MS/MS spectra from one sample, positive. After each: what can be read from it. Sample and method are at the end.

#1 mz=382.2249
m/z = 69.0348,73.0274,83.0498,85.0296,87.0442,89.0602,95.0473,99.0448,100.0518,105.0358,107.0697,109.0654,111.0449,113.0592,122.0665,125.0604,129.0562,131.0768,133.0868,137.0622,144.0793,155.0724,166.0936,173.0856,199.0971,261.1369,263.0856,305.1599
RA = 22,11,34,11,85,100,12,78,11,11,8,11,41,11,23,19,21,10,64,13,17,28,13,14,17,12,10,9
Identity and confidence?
Small ions: 107.0697 C4H11O3+, 89.0602 C4H9O2+, 87.0442 C4H7O2+, 85.0296 C4H5O2+, 73.0274 C3H5O2+. Commonly read as 89.0602 (polyethylene glycol unit), though other structures fit. No confident formula. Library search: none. It comes off at 3.6 min.

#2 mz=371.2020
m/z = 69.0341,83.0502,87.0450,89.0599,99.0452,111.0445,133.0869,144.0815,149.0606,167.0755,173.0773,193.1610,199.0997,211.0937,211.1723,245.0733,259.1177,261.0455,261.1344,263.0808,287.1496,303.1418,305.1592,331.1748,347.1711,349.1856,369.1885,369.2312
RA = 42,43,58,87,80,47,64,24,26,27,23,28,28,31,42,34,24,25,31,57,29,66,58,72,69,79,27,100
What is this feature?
Mass differences fit C5H8 to 303.1418. Small ions: 89.0599 C4H9O2+, 87.0450 C4H7O2+. Commonly read as 89.0599 (polyethylene glycol unit), though other structures fit. No confident formula. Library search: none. It comes off at 3.5 min.

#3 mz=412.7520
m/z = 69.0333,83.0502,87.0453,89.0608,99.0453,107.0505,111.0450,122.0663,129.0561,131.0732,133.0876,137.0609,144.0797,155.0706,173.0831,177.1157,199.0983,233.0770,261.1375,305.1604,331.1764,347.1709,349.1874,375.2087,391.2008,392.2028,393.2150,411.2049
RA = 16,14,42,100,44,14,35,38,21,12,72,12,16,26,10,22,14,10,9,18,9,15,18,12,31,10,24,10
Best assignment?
Small ions: 89.0608 C4H9O2+, 87.0453 C4H7O2+. Commonly read as 89.0608 (polyethylene glycol unit), though other structures fit. No confident formula. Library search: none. It comes off at 3.6 min.

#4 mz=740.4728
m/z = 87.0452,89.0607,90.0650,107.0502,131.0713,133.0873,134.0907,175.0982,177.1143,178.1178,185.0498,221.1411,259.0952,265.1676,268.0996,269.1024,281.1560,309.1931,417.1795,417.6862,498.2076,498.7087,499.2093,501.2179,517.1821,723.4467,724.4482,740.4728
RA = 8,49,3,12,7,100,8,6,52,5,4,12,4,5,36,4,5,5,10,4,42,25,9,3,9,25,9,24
ion = C4H7O2+,C4H9O2+,-,C7H7O+,C6H11O3+,C6H13O3+,-,C8H15O4+,C8H17O4+,-,-,C10H21O5+,-,C12H25O6+,C16H14NO3+,-,C19H21O2+,C14H29O7+,-,-,C16H36NO16+,-,-,-,-,C32H67O17+ (NH3 lost),-,precursor
Best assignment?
Best ion formula, uncertain: C32H70NO17+. Class: Organooxygen compounds. This scan alone may not settle the call. (p = 0.86). It comes off at 3.6 min.

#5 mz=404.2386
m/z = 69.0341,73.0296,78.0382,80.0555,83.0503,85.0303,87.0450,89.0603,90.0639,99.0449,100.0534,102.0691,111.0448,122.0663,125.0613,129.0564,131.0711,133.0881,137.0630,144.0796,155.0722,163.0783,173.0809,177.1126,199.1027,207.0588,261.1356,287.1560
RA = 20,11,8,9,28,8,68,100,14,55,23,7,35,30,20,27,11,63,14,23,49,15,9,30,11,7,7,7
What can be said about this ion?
Small ions: 89.0603 C4H9O2+, 87.0450 C4H7O2+, 85.0303 C4H5O2+, 73.0296 C3H5O2+. Commonly read as 89.0603 (polyethylene glycol unit), though other structures fit. No confident formula. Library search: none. It comes off at 3.6 min.

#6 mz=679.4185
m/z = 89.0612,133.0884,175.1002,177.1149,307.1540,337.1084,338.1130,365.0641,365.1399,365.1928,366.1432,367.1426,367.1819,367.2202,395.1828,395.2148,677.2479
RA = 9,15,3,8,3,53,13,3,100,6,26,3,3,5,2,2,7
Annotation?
Best ion formula, uncertain: C30H63O16+. This scan alone may not settle the call. It comes off at 3.6 min.

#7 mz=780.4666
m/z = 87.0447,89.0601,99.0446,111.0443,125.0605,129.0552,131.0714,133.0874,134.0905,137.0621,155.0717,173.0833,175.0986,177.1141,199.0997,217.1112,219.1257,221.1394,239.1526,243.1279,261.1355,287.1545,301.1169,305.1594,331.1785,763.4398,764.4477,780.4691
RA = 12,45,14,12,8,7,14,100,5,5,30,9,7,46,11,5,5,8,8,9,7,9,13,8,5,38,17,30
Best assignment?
Mass differences fit NH3 to 763.4398. Small ions: 89.0601 C4H9O2+, 87.0447 C4H7O2+. Commonly read as 89.0601 (polyethylene glycol unit), though other structures fit. No confident formula. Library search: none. It comes off at 3.6 min.

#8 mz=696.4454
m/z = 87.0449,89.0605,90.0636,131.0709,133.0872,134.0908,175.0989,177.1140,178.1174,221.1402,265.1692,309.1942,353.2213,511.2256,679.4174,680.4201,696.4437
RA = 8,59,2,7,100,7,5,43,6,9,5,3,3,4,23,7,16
ion = C4H7O2+,C4H9O2+,-,C6H11O3+,C6H13O3+,-,C8H15O4+,C8H17O4+,-,C10H21O5+,-,-,-,C18H39O16+ (C12H27N lost),C30H63O16+ (NH3 lost),-,precursor
What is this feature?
Tentatively HO-PEG15-OH, OCCOCCOCCOCCOCCOCCOCCOCCOCCOCCOCCOCCOCCOCCOCCO (C30H62O16, [M+NH4]+). This scan alone may not settle the call. (p = 0.63). It comes off at 3.5 min.
Candidates for C30H62O16 [M+NH4]+, with the chance of each: HO-PEG15-OH, OCCOCCOCCOCCOCCOCCOCCOCCOCCOCCOCCOCCOCCOCCOCCO 63%; something else 37%

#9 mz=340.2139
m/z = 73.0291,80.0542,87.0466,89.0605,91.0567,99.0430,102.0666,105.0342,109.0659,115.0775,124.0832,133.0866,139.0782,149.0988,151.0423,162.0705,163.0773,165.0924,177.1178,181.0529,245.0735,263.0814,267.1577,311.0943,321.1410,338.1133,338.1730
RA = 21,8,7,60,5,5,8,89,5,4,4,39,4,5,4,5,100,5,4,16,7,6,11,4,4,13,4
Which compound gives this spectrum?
Small ions: 89.0605 C4H9O2+, 73.0291 C3H5O2+. Commonly read as 89.0605 (polyethylene glycol unit), though other structures fit. Ranked ion formulas (unconfirmed): C18H30NO5+ 0.49. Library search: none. It comes off at 3.5 min.

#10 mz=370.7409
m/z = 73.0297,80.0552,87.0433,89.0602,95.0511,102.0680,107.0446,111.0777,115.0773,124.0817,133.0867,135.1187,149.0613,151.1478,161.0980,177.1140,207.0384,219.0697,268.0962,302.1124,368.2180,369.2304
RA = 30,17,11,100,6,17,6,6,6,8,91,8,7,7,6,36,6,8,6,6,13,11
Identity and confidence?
Small ions: 135.1187 C10H15+, 89.0602 C4H9O2+, 87.0433 C4H7O2+, 73.0297 C3H5O2+. Commonly read as 89.0602 (polyethylene glycol unit), though other structures fit. No confident formula. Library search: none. It comes off at 3.6 min.

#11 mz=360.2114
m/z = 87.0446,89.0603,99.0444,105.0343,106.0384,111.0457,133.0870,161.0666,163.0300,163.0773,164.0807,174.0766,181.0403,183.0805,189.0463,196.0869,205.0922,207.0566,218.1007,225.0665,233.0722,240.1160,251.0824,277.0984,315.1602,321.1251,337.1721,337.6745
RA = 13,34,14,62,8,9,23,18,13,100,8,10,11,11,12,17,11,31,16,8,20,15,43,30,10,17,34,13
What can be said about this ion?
Small ions: 89.0603 C4H9O2+, 87.0446 C4H7O2+. Commonly read as 89.0603 (polyethylene glycol unit), though other structures fit. No confident formula. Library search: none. It comes off at 3.5 min.

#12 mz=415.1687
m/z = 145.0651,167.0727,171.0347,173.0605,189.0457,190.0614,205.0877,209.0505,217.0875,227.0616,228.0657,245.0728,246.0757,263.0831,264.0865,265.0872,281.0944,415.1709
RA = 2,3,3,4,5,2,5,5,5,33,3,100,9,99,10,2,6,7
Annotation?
Ranked ion formulas (unconfirmed): C22H27N2O4S+ 0.39. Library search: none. It comes off at 3.5 min.

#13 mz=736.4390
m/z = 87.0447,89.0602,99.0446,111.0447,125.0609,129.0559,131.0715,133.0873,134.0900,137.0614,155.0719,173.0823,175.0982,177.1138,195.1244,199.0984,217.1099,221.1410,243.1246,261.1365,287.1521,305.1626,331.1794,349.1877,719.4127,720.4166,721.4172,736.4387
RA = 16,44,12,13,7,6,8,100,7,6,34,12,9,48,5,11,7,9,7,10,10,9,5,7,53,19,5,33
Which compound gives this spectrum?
Mass differences fit NH3 to 719.4127. Small ions: 89.0602 C4H9O2+, 87.0447 C4H7O2+. Commonly read as 89.0602 (polyethylene glycol unit), though other structures fit. Ranked ion formulas (unconfirmed): C36H67NO12P+ 0.49; C43H62NO9+ 0.21. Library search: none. It comes off at 3.5 min.

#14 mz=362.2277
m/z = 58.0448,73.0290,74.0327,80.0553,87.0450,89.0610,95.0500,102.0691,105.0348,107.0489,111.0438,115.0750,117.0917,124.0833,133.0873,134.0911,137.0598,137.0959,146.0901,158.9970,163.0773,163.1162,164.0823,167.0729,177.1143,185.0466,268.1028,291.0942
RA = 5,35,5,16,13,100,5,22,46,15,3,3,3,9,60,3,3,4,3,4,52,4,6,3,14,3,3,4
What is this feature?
Small ions: 89.0610 C4H9O2+, 87.0450 C4H7O2+, 73.0290 C3H5O2+. Commonly read as 89.0610 (polyethylene glycol unit), though other structures fit. Ranked ion formulas (unconfirmed): C16H32N3O6+ 0.12. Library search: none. It comes off at 3.6 min.

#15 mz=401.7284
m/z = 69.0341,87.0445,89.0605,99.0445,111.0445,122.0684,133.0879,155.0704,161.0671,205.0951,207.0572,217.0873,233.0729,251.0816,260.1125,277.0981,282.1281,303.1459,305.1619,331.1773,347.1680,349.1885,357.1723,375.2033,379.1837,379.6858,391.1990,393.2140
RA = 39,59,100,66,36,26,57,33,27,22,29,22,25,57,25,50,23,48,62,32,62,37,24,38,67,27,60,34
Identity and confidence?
Small ions: 89.0605 C4H9O2+, 87.0445 C4H7O2+. Commonly read as 89.0605 (polyethylene glycol unit), though other structures fit. No confident formula. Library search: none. It comes off at 3.6 min.

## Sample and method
Source: Homo sapiens
Acquired on: maXis
Preparation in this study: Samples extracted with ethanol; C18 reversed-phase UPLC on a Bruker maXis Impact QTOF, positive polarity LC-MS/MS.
Clinical group: healthy late preterm infant
Material: feces
Method: C18 RP-UPLC maXis Impact positive mode
